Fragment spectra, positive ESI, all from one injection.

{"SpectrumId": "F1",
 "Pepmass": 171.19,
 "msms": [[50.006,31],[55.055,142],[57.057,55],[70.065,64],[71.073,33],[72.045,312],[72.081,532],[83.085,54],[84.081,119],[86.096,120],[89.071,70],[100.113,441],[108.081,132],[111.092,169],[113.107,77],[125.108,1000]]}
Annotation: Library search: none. Formula: undetermined. Retention time: 13.4 min.

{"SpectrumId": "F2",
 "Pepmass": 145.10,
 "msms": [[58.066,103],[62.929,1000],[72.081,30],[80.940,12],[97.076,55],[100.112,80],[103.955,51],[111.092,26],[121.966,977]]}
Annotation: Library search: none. Formula: undetermined. Retention time: 13.4 min.

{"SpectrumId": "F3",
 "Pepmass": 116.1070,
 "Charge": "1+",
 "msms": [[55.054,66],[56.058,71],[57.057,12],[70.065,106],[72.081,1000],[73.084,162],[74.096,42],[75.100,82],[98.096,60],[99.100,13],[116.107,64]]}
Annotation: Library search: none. Formula: undetermined. By mass alone: 98.096 C6H12N+, 72.081 C4H10N+, 70.065 C4H8N+, 55.054 C4H7+. Retention time: 13.4 min.

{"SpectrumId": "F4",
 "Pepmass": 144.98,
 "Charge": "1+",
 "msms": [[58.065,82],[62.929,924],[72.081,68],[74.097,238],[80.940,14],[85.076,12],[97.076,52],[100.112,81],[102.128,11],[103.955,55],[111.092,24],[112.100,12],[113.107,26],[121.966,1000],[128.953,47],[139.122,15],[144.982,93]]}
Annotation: Likely inorganic or metal-containing ion. Retention time: 13.5 min.

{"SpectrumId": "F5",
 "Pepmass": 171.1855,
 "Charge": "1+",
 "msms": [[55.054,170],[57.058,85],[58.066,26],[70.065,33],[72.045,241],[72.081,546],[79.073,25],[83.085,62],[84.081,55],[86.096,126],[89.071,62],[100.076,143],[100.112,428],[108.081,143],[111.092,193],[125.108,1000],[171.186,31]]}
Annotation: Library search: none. Formula: undetermined. By mass alone: 100.112 C6H14N+, 86.096 C5H12N+, 84.081 C5H10N+, 83.085 C6H11+, 72.081 C4H10N+, 55.054 C4H7+. Retention time: 13.7 min.

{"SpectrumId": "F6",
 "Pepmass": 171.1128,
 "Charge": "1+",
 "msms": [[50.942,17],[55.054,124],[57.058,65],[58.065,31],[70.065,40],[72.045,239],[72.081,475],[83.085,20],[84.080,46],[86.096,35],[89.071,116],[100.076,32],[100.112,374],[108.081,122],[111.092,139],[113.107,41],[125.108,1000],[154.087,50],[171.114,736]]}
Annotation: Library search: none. Formula: undetermined. By mass alone: 108.081 C7H10N+, 100.112 C6H14N+, 89.071 C3H9N2O+, 72.081 C4H10N+, 72.045 C3H6NO+, 55.054 C4H7+. Retention time: 13.7 min.

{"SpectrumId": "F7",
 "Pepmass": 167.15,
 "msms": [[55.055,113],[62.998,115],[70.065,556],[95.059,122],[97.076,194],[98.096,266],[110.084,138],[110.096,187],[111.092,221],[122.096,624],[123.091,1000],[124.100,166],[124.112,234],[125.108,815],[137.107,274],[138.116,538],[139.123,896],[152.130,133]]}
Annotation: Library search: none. Formula: undetermined. Retention time: 13.7 min.

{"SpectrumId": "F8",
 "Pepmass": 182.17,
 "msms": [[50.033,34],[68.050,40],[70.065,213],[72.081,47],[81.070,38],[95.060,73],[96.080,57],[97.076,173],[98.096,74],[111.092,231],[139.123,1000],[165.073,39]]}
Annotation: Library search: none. Formula: undetermined. Retention time: 13.9 min.

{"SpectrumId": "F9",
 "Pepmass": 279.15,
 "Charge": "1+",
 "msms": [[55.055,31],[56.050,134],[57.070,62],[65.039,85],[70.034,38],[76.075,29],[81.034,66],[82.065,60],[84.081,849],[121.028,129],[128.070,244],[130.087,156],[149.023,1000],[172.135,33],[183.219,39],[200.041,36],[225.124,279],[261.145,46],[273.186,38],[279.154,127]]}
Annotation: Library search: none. Formula: undetermined. By mass alone: 128.070 C6H10NO2+, 84.081 C5H10N+, 82.065 C5H8N+, 81.034 C5H5O+, 65.039 C5H5+, 57.070 C4H9+, 56.050 C3H6N+. Often a marker: 84.081 (lysine or pipecolate immonium); isomers are possible. Retention time: 14.1 min.

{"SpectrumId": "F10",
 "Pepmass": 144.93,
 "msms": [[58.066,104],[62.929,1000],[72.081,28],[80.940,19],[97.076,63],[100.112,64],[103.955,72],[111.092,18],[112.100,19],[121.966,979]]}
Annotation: Likely inorganic or metal-containing ion. Retention time: 14.2 min.

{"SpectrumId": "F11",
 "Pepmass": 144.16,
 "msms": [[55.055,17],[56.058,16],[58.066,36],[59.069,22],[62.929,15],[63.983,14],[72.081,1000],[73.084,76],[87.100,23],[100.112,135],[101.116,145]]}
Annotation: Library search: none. Formula: undetermined. By mass alone: 72.081 C4H10N+. Retention time: 14.2 min.

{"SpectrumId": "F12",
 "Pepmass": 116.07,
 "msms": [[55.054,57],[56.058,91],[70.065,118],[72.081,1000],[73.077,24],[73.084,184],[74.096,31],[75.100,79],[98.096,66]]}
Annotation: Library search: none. Formula: undetermined. By mass alone: 72.081 C4H10N+, 70.065 C4H8N+, 55.054 C4H7+. Retention time: 14.2 min.

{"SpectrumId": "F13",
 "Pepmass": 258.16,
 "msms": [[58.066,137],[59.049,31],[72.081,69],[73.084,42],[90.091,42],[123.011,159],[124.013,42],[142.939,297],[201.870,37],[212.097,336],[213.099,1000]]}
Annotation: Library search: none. Formula: undetermined. By mass alone: 72.081 C4H10N+, 58.066 C3H8N+. Retention time: 14.3 min.

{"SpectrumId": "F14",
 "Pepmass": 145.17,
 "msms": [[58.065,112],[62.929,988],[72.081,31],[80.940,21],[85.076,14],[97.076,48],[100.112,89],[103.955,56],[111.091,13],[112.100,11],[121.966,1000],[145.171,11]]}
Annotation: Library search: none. Formula: undetermined. By mass alone: 100.112 C6H14N+, 58.065 C3H8N+. Retention time: 14.7 min.

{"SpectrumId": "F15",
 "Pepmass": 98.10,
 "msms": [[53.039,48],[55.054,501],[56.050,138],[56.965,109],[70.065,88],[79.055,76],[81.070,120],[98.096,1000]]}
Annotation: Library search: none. Formula: undetermined. Retention time: 14.7 min.

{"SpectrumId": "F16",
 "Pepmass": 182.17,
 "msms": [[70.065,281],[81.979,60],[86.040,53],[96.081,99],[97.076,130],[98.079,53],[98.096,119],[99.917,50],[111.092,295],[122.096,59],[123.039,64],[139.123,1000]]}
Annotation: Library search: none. Formula: undetermined. Retention time: 14.9 min.

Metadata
Sample origin: Homo sapiens
Instrument: Q Exactive
Preparation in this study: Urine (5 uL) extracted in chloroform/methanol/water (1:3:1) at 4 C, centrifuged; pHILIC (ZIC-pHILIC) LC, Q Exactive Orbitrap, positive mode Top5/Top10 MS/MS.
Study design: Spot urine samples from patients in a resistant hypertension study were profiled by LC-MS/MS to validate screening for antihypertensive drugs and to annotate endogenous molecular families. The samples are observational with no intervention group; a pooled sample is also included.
Run details: method: pHILIC, Q Exactive, positive mode MS/MS; material: urine; clinical group: resistant hypertension patients; extract: chloroform/methanol/water (1:3:1); smoking: ExSmoker
Dataset: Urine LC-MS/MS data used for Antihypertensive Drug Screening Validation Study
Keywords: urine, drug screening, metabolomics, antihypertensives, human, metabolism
